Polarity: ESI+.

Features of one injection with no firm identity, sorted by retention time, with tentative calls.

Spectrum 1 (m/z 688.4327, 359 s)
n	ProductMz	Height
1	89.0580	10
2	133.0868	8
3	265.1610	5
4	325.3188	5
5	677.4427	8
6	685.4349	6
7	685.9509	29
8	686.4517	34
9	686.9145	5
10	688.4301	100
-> No formula scored well. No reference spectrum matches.

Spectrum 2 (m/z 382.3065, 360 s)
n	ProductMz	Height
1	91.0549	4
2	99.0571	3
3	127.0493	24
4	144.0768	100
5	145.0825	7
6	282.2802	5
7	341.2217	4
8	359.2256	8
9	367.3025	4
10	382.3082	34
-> Best ion formula, uncertain: C21H40N3O3+. A better scan would help confirm this. (p = 0.79).
Peaks:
- m/z 127.0493 C5H7N2O2+
- m/z 144.0768 C5H10N3O2+

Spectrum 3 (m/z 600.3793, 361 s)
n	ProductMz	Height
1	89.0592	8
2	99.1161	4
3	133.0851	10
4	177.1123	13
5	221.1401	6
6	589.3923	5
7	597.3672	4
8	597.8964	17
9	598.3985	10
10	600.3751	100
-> Low-mass fragments fit 99.1161 C7H15+, 89.0592 C4H9O2+. No formula scored well. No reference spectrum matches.

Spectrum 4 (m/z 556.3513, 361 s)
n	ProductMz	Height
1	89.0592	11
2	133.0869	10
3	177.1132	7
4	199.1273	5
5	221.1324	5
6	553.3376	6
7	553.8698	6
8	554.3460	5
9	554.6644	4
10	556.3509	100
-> Low-mass fragments fit 89.0592 C4H9O2+. No formula scored well. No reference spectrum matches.

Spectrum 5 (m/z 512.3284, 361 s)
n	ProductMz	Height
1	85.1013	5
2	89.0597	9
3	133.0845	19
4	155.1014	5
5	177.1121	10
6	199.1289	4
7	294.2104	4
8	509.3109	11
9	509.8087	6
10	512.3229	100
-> Low-mass fragments fit 89.0597 C4H9O2+, 85.1013 C6H13+. No formula scored well. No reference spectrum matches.

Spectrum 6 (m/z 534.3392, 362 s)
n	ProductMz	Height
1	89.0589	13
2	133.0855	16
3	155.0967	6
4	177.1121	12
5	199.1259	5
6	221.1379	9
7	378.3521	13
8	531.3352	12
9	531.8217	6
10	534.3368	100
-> Low-mass fragments fit 133.0855 C6H13O3+, 89.0589 C4H9O2+. No formula scored well. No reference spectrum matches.

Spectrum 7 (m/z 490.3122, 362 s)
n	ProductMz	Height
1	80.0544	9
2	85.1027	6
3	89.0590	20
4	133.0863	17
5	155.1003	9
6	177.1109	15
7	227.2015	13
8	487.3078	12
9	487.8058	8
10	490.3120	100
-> Low-mass fragments fit 133.0863 C6H13O3+, 89.0590 C4H9O2+. No formula scored well. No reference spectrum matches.

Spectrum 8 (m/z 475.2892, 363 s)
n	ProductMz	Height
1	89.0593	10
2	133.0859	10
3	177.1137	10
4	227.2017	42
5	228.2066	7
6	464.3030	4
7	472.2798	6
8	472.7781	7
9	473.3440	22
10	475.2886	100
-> Low-mass fragments fit 133.0859 C6H13O3+, 89.0593 C4H9O2+. No formula scored well. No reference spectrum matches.
